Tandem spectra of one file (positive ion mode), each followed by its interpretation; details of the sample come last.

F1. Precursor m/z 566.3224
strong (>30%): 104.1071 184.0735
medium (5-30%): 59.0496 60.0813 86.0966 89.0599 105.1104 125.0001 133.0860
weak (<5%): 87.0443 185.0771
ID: Ion formula C28H50NNaO7P+; adduct and structure open. Likely class: Glycerophospholipids. A better scan would help confirm this. Retention 286 s.
Fragment ions: 59.0496 C3H7O+; 60.0813 C3H10N+; 86.0966 C5H12N+; 87.0443 C4H7O2+; 104.1071 C5H14NO+

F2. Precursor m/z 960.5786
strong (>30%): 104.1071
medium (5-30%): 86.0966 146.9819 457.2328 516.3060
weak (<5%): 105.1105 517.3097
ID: Low-mass fragments fit 104.1071 C5H14NO+, 86.0966 C5H12N+. Commonly read as 104.1071 (choline), though other structures fit. Retention 287 s.

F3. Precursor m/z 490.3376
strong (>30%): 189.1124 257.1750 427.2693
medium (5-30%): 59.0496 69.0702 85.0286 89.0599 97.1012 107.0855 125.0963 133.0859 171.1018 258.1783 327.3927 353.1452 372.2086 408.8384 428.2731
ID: Ion C25H48NO8+, likely [M+NH4]+ of C25H44O8; structure open. Retention 288 s.
Fragment ions: 59.0496 C3H7O+; 69.0702 C5H9+; 85.0286 C4H5O2+; 89.0599 C4H9O2+; 97.1012 C7H13+; 107.0855 C8H11+; 125.0963 C8H13O+; 133.0859 C6H13O3+; 171.1018 C9H15O3+; 189.1124 C9H17O4+; 257.1750 C14H25O4+; 427.2693 C23H39O7+ (loss of C2H9NO)
Structure candidates for C25H44O8 [M+NH4]+, most likely first: CCOC(=O)CCCCCCCC(=O)OCC(C)(C)COC(=O)CCCCCCCC(=O)O (in silico), p=0.13; none of these, p=0.87

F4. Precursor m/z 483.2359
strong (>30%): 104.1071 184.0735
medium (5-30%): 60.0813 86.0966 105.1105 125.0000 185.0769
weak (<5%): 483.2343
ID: Low-mass fragments fit 104.1071 C5H14NO+, 86.0966 C5H12N+, 60.0813 C3H10N+. Commonly read as 104.1071 (choline), though other structures fit. Retention 288 s.

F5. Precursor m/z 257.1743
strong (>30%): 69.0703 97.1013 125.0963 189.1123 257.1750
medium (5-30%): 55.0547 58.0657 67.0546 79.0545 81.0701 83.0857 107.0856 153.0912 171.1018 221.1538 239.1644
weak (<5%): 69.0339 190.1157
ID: Ion C14H25O4+, likely [M+H]+ of C14H24O4; structure open. Retention 288 s.
Fragment ions: 55.0547 C4H7+; 67.0546 C5H7+ (loss of C9H18O4); 69.0339 C4H5O+ (loss of C10H20O3); 69.0703 C5H9+ (loss of C9H16O4); 79.0545 C6H7+ (loss of C8H18O4); 81.0701 C6H9+ (loss of C8H16O4); 83.0857 C6H11+ (loss of C8H14O4); 97.1013 C7H13+ (loss of C7H12O4); 107.0856 C8H11+ (loss of C6H14O4); 125.0963 C8H13O+ (loss of C6H12O3); 153.0912 C9H13O2+ (loss of C5H12O2); 171.1018 C9H15O3+ (loss of C5H10O); 189.1123 C9H17O4+ (loss of C5H8); 221.1538 C14H21O2+ (loss of 2 H2O); 239.1644 C14H23O3+ (loss of H2O); 257.1750 precursor
Structure candidates for C14H24O4 [M+H]+, most likely first: 1,7-dioxacyclohexadecane-8,16-dione, O=C1CCCCCCCC(=O)OCCCCCO1, p=0.30; 3,3-dimethyl-1,5-dioxacyclotetradecane-6,14-dione, CC1(C)COC(=O)CCCCCCCC(=O)OC1, p=0.24; none of these, p=0.46

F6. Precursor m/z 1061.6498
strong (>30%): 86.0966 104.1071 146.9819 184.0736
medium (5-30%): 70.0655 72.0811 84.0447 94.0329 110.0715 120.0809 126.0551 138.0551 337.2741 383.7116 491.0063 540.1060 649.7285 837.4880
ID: Low-mass fragments fit 138.0551 C7H8NO2+, 126.0551 C6H8NO2+, 120.0809 C8H10N+, 110.0715 C5H8N3+, 104.1071 C5H14NO+, 86.0966 C5H12N+, 84.0447 C4H6NO+, 72.0811 C4H10N+, 70.0655 C4H8N+. Commonly read as 104.1071 (choline), though other structures fit. Retention 291 s.

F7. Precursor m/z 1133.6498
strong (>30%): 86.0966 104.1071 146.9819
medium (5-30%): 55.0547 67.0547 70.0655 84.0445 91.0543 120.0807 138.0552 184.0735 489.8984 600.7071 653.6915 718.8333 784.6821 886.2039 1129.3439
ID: Low-mass fragments fit 138.0552 C7H8NO2+, 120.0807 C8H10N+, 104.1071 C5H14NO+, 91.0543 C7H7+, 86.0966 C5H12N+, 84.0445 C4H6NO+, 70.0655 C4H8N+, 67.0547 C5H7+, 55.0547 C4H7+. Commonly read as 104.1071 (choline), though other structures fit. Retention 292 s.

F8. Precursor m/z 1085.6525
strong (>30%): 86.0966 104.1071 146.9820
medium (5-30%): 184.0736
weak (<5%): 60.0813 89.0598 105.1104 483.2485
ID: Best ion formula, uncertain: C54H100N2NaO14P2+. Retention 292 s.
Fragment ions: 86.0966 C5H12N+; 104.1071 C5H14NO+; 146.9820 C2H5NaO4P+

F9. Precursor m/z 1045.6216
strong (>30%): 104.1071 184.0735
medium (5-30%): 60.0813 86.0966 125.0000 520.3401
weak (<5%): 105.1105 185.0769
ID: Low-mass fragments fit 104.1071 C5H14NO+, 86.0966 C5H12N+, 60.0813 C3H10N+. Commonly read as 104.1071 (choline), though other structures fit. Retention 294 s.

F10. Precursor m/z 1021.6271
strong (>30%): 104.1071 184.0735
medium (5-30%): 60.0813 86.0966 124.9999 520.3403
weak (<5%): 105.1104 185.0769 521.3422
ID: Low-mass fragments fit 104.1071 C5H14NO+, 86.0966 C5H12N+, 60.0813 C3H10N+. Commonly read as 104.1071 (choline), though other structures fit. Retention 294 s.

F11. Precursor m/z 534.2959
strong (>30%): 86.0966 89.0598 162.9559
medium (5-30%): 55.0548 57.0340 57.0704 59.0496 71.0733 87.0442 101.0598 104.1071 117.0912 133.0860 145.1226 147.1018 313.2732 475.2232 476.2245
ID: Ion C24H50KNO7P+, likely [M+K]+ of C24H50NO7P; structure open. Likely class: Glycerophospholipids. Retention 299 s.
Fragment ions: 55.0548 C4H7+; 57.0340 C3H5O+; 57.0704 C4H9+; 59.0496 C3H7O+; 86.0966 C5H12N+; 87.0442 C4H7O2+; 101.0598 C5H9O2+; 104.1071 C5H14NO+; 117.0912 C6H13O2+; 145.1226 C8H17O2+; 147.1018 C7H15O3+; 162.9559 C2H5KO4P+; 313.2732 C19H37O3+; 475.2232 C21H41KO7P+ (loss of C3H9N)

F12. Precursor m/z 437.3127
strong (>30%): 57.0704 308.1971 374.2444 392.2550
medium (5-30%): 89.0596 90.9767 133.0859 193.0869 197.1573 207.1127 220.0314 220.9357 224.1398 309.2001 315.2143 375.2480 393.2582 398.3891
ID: Best ion formula, uncertain: C23H41N4O4+. Retention 300 s.
Fragment ions: 57.0704 C4H9+; 193.0869 C11H13O3+; 207.1127 C11H15N2O2+; 224.1398 C11H18N3O2+; 308.1971 C16H26N3O3+ (loss of C7H15NO); 374.2444 C21H32N3O3+ (loss of C2H9NO); 392.2550 C21H34N3O4+ (loss of C2H7N)

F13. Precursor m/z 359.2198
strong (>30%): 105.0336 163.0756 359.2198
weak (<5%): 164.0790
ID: Best ion formula, uncertain: C20H32NaO4+. Another ion of the same compound would help confirm this. Retention 302 s.
Fragment ions: 105.0336 C7H5O+; 163.0756 C10H11O2+ (loss of C10H21NaO2); 359.2198 precursor

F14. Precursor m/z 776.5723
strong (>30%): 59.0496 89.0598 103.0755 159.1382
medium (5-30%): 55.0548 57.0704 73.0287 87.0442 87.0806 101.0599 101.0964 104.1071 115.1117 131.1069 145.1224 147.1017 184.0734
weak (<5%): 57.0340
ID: Ion C38H82NO14+, likely [M+NH4]+ of C38H78O14; structure open. Retention 307 s.
Fragment ions: 55.0548 C4H7+; 57.0340 C3H5O+; 57.0704 C4H9+; 59.0496 C3H7O+; 73.0287 C3H5O2+; 87.0442 C4H7O2+; 87.0806 C5H11O+; 89.0598 C4H9O2+; 101.0599 C5H9O2+; 101.0964 C6H13O+; 103.0755 C5H11O2+; 115.1117 C7H15O+; 131.1069 C7H15O2+; 145.1224 C8H17O2+; 147.1017 C7H15O3+; 159.1382 C9H19O2+

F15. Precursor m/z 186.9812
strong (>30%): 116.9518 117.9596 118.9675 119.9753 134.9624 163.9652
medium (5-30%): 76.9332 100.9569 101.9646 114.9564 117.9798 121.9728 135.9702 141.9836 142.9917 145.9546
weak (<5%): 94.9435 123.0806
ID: Likely inorganic or metal-containing ion. Retention 319 s.

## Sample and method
Source: Mus musculus
MS platform: Q Exactive
Run details: method: C18 positive mode DDA Q Exactive; material: serum
Data set: Maternal Infant Mouse Antibiotics
